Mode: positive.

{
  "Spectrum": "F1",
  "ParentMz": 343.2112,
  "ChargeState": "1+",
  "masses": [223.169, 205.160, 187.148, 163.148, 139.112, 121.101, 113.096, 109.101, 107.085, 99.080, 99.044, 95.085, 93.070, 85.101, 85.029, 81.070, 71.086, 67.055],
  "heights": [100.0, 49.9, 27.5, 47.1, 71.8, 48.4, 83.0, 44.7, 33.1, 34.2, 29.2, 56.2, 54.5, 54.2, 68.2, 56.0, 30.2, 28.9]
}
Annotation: Likely formula C18H30O6 ([M+H]+, ion C18H31O6+). Estimated probability 0.84. RT = 314 s.
Fragment ions: 67.055 C5H7+; 71.086 C5H11+; 81.070 C6H9+; 85.029 C4H5O2+; 85.101 C6H13+; 93.070 C7H9+; 95.085 C7H11+; 99.044 C5H7O2+; 99.080 C6H11O+; 107.085 C8H11+; 109.101 C8H13+; 113.096 C7H13O+; 121.101 C9H13+; 139.112 C9H15O+; 163.148 C12H19+; 187.148 C14H19+; 205.160 C14H21O+; 223.169 C14H23O2+

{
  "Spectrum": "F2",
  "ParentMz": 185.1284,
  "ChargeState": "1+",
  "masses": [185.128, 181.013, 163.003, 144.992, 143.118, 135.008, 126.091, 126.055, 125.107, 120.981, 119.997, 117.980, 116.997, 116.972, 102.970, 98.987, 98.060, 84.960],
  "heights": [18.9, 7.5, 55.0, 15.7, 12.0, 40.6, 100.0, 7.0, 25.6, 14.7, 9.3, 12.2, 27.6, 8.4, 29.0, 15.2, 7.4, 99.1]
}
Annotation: Likely formula C9H16N2O2 ([M+H]+, ion C9H17N2O2+). Some main peaks are unassigned, so the spectrum may be mixed. RT = 320 s

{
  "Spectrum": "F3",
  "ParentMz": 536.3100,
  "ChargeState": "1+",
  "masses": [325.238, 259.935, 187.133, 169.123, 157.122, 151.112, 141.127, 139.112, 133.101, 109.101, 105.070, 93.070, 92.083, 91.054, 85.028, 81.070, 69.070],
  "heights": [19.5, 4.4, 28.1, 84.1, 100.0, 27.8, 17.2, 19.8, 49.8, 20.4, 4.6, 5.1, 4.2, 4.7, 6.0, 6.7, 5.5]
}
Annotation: By mass alone: 169.123 C10H17O2+, 157.122 C9H17O2+, 151.112 C10H15O+, 141.127 C9H17O+, 139.112 C9H15O+, 133.101 C10H13+, 109.101 C8H13+, 93.070 C7H9+, 85.028 C4H5O2+, 81.070 C6H9+, 69.070 C5H9+. RT = 328 s

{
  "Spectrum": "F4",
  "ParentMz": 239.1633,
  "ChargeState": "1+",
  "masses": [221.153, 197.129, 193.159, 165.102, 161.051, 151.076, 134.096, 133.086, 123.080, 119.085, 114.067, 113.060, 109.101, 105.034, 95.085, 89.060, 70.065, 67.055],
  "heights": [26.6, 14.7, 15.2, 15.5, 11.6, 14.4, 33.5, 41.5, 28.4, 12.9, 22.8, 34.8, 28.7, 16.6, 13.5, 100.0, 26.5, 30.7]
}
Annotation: Mass differences fit H2O to 221.153, CH2O2 to 193.159. By mass alone: 165.102 C9H13N2O+, 151.076 C9H11O2+, 133.086 C6H13O3+, 123.080 C8H11O+, 119.085 C9H11+, 113.060 C6H9O2+, 109.101 C8H13+, 95.085 C7H11+, 89.060 C4H9O2+, 67.055 C5H7+. Possible markers: 133.086 (polyethylene glycol unit), 89.060 (polyethylene glycol unit). RT = 332 s

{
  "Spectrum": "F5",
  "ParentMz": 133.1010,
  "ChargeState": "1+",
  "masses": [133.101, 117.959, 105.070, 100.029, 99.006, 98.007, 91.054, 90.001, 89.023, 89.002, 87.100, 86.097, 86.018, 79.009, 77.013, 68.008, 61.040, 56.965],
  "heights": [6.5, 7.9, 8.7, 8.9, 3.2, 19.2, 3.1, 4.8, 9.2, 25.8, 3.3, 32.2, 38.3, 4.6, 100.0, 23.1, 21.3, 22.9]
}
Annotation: By mass alone: 105.070 C8H9+. RT = 332 s

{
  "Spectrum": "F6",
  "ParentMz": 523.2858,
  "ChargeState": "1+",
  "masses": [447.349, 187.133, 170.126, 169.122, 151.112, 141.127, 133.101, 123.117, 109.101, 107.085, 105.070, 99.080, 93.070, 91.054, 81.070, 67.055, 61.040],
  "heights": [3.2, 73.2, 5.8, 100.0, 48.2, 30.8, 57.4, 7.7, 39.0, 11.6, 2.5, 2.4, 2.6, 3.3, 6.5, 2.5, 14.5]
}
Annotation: Candidate ion formulas, none certain: C23H43N2O11+ 0.72; C35H39O4+ 0.09. Under C23H43N2O11+: fragments: 187.133 C10H19O3+, 169.122 C10H17O2+, 151.112 C10H15O+, 141.127 C9H17O+, 133.101 C10H13+, 123.117 C9H15+, 109.101 C8H13+, 107.085 C8H11+, 81.070 C6H9+. RT = 333 s

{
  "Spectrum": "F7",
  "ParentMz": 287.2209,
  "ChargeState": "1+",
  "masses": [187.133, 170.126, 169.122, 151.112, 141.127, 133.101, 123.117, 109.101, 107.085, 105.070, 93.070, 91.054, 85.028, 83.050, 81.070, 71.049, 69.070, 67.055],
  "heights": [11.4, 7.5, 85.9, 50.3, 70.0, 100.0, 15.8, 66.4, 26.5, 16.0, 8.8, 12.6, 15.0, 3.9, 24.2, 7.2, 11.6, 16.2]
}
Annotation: Likely formula C16H30O4 ([M+H]+, ion C16H31O4+). Estimated probability 0.78. RT = 333 s.
Fragment ions: 67.055 C5H7+; 69.070 C5H9+; 71.049 C4H7O+; 81.070 C6H9+; 85.028 C4H5O2+; 91.054 C7H7+; 93.070 C7H9+; 105.070 C8H9+; 107.085 C8H11+; 109.101 C8H13+; 123.117 C9H15+; 133.101 C10H13+; 141.127 C9H17O+; 151.112 C10H15O+; 169.122 C10H17O2+; 187.133 C10H19O3+

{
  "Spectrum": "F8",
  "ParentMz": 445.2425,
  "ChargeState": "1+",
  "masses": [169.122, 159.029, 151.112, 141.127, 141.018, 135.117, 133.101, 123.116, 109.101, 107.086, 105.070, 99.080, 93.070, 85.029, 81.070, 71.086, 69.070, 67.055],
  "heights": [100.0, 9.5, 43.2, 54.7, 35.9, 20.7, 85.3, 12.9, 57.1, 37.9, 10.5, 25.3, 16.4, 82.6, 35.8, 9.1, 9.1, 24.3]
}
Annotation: Candidate ion formulas, none certain: C22H37O9+ 0.81. Under C22H37O9+: fragments: 169.122 C10H17O2+, 159.029 C6H7O5+, 151.112 C10H15O+, 141.127 C9H17O+, 141.018 C6H5O4+, 135.117 C10H15+, 133.101 C10H13+, 123.116 C9H15+, 109.101 C8H13+, 107.086 C8H11+, 105.070 C8H9+, 99.080 C6H11O+, 93.070 C7H9+, 85.029 C4H5O2+, 81.070 C6H9+, 71.086 C5H11+, 69.070 C5H9+, 67.055 C5H7+. RT = 333 s

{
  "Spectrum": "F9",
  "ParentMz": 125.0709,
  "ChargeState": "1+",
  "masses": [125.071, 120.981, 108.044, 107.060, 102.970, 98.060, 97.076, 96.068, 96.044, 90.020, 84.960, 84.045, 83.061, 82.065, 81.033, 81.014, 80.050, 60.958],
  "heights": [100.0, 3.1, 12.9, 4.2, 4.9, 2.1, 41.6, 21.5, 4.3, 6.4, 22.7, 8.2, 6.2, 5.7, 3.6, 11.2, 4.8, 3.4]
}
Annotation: Likely formula C6H8N2O ([M+H]+, ion C6H9N2O+). Estimated probability 0.81. RT = 334 s.
Fragment ions: 80.050 C5H6N+ (CH3NO lost); 81.033 C5H5O+ (CH4N2 lost); 82.065 C5H8N+ (HNCO lost); 83.061 C4H7N2+ (C2H2O lost); 84.045 C4H6NO+ (C2H3N lost); 96.044 C5H6NO+ (CH3N lost); 97.076 C5H9N2+ (CO lost); 98.060 C5H8NO+ (HCN lost); 107.060 C6H7N2+ (H2O lost); 108.044 C6H6NO+ (NH3 lost); 125.071 C6H9N2O+ (precursor)

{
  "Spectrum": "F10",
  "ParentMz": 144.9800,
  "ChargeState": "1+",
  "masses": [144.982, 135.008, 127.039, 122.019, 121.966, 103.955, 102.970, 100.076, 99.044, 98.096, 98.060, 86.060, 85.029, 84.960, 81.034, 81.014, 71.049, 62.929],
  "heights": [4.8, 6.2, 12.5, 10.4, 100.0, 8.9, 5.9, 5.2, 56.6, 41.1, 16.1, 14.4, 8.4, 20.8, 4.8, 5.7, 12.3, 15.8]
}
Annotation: Likely inorganic or metal-containing ion. A better scan would help confirm this. Estimated probability 0.78. RT = 349 s

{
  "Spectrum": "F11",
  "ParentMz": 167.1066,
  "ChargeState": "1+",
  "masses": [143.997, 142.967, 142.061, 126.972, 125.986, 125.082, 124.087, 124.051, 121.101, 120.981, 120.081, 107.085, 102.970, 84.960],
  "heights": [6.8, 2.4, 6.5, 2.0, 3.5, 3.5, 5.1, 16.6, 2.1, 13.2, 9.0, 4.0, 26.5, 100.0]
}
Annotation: Tentative composition C10H15O2+. The call may need more than this one scan. Some main peaks are unassigned, so the spectrum may be mixed. RT = 352 s

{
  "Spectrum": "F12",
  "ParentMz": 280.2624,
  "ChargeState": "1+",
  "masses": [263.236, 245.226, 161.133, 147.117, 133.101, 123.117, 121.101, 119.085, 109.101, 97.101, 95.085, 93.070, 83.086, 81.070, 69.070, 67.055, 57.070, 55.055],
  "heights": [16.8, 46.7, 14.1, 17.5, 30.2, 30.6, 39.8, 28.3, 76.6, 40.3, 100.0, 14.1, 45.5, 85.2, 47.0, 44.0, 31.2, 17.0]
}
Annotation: Composition C18H34NO+; not identified further. Estimated probability 1.00. RT = 353 s.
Fragment ions: 55.055 C4H7+; 57.070 C4H9+; 67.055 C5H7+; 69.070 C5H9+; 81.070 C6H9+; 83.086 C6H11+; 93.070 C7H9+; 95.085 C7H11+; 97.101 C7H13+; 109.101 C8H13+; 119.085 C9H11+; 121.101 C9H13+; 123.117 C9H15+; 133.101 C10H13+; 147.117 C11H15+; 245.226 C18H29+ (H2O + NH3 lost); 263.236 C18H31O+ (NH3 lost)

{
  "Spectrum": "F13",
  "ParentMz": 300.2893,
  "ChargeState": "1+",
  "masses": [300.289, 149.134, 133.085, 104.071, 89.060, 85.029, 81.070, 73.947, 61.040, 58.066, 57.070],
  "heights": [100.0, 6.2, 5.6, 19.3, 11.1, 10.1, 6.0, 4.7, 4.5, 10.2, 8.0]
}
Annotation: Likely formula C18H37NO2 ([M+H]+, ion C18H38NO2+). Estimated probability 0.74. RT = 353 s.
Fragment ions: 57.070 C4H9+; 58.066 C3H8N+; 81.070 C6H9+; 85.029 C4H5O2+; 104.071 C4H10NO2+; 300.289 C18H38NO2+ (precursor)

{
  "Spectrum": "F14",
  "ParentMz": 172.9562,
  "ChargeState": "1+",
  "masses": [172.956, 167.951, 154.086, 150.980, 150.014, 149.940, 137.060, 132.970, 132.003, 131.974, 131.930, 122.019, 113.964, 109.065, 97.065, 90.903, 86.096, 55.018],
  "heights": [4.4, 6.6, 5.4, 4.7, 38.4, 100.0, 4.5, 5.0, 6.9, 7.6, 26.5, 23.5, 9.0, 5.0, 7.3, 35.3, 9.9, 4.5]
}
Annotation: Probably not a sample metabolite as such: iron adduct ion, FeC4H6N2Cl+. Estimated probability 0.91. RT = 356 s

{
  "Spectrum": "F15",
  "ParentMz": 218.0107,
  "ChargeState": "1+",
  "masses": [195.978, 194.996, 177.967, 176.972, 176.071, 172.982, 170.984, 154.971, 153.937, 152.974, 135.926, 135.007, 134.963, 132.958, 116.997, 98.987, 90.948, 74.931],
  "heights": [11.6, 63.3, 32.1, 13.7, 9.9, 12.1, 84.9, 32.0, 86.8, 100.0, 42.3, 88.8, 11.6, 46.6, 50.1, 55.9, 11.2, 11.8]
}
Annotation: Likely inorganic or metal-containing ion. Estimated probability 0.65. RT = 357 s

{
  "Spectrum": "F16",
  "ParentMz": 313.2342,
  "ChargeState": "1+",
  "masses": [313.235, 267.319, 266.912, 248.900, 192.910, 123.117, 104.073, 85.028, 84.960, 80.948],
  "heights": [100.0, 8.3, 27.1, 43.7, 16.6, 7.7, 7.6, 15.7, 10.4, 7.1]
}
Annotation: By mass alone: 85.028 C4H5O2+. RT = 372 s

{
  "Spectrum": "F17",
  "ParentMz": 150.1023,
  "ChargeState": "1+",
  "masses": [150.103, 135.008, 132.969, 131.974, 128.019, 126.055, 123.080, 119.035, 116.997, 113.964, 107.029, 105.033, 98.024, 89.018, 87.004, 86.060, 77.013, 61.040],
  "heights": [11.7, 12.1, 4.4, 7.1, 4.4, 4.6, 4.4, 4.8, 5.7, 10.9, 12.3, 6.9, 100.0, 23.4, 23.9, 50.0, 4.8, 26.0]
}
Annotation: Tentative composition C8H12N3+. The call may need more than this one scan. Some main peaks are unassigned, so the spectrum may be mixed. RT = 378 s

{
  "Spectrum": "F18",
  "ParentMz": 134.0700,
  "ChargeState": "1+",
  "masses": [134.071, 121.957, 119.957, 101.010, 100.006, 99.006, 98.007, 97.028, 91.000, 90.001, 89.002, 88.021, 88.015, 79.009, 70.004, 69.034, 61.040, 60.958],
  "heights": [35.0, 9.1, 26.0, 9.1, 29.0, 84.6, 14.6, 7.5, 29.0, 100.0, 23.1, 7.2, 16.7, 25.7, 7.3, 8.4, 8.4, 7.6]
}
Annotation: By mass alone: 69.034 C4H5O+. RT = 410 s

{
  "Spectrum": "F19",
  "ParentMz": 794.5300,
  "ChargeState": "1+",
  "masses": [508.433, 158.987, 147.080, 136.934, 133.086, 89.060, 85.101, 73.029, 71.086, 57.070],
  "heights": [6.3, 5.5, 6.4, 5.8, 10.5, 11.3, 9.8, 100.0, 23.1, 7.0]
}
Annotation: Likely formula C40H72O14 ([M+NH4]+, ion C40H76NO14+). Estimated probability 0.80. RT = 425 s.
Fragment ions: 57.070 C4H9+; 71.086 C5H11+; 73.029 C3H5O2+; 85.101 C6H13+; 89.060 C4H9O2+; 133.086 C6H13O3+; 147.080 C10H11O+
Possible structures for C40H72O14 [M+NH4]+ (probability): CCCCCCCCCc1ccc(OCCOCCOCCOCCOCCOCCOCCOCCOCCOCCOCCOCC(=O)OC)cc1, p=12%; CCCCCCCCCc1ccc(OCCOCCOCCOCCOCCOCCOCCOCCOCCOCCOCCOCCC(=O)O)cc1, p=10%; CCCCCCCCCc1ccc(OCCOCCOCCOCCOCCOCCOCCOCCOCCOCCOCCOCCOC=O)cc1 (in silico), p=6%; not listed, p=72%

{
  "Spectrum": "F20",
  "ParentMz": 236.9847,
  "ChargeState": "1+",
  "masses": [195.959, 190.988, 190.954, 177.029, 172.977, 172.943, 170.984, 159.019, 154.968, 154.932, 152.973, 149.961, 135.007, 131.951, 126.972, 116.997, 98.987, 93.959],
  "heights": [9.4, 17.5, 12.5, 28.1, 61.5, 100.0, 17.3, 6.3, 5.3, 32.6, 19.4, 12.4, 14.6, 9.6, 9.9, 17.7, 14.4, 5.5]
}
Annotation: Likely inorganic or metal-containing ion. Estimated probability 0.80. RT = 447 s

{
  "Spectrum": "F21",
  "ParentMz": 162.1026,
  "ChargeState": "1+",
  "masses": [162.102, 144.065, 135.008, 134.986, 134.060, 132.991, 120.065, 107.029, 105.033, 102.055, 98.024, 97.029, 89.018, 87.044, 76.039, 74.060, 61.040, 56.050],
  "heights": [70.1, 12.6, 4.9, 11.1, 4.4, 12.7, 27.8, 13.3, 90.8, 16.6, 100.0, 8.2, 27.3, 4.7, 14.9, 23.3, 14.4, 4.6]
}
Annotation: Tentative composition C9H12N3+. The call may need more than this one scan. Some main peaks are unassigned, so the spectrum may be mixed. RT = 449 s

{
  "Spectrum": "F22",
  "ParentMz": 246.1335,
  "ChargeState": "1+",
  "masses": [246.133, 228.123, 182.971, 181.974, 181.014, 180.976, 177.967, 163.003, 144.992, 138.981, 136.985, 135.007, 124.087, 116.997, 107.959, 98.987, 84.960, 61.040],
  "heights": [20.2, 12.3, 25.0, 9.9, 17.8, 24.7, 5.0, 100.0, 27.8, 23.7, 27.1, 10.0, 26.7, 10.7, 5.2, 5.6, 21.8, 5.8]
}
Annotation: Mass differences fit H2O to 228.123. By mass alone: 124.087 C6H10N3+. RT = 453 s

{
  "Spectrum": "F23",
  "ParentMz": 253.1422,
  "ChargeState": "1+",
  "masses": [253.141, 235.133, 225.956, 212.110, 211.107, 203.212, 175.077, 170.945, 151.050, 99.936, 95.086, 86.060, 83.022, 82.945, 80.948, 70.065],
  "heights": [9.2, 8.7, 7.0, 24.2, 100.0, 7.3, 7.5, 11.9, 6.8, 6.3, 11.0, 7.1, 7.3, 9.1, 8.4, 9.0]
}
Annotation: By mass alone: 95.086 C7H11+, 86.060 C4H8NO+, 70.065 C4H8N+. RT = 453 s

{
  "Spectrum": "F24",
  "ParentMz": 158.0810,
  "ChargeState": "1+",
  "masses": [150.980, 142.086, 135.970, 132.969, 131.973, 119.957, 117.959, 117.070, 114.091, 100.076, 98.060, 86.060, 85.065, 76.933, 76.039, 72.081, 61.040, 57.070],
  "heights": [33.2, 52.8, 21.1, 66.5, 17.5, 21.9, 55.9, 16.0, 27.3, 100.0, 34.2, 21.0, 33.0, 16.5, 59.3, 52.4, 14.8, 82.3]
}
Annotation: Likely formula C7H11NO3 ([M+H]+, ion C7H12NO3+). Estimated probability 0.81. RT = 456 s.
Fragment ions: 57.070 C4H9+; 72.081 C4H10N+ (C3H2O3 lost); 76.039 C2H6NO2+ (C5H6O lost); 85.065 C5H9O+ (C2H3NO2 lost); 86.060 C4H8NO+ (C3H4O2 lost); 98.060 C5H8NO+ (C2H4O2 lost); 100.076 C5H10NO+ (C2H2O2 lost); 114.091 C6H12NO+ (CO2 lost)

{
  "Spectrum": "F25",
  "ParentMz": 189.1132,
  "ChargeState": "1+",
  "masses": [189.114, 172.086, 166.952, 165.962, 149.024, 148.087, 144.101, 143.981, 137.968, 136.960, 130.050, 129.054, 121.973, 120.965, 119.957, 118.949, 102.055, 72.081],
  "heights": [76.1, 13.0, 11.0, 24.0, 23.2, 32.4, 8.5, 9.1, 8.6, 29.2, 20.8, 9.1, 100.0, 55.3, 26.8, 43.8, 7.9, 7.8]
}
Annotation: Likely inorganic or metal-containing ion. A better scan would help confirm this. Estimated probability 0.78. RT = 467 s

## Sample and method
Organism: Homo sapiens
MS platform: Q Exactive
Preparation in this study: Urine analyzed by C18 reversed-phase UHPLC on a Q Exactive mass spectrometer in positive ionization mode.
Method: C18 RP-UHPLC positive mode, Q Exactive
Clinical group: type 1 diabetes
Material: urine
Title: SEED Grants - - Urine
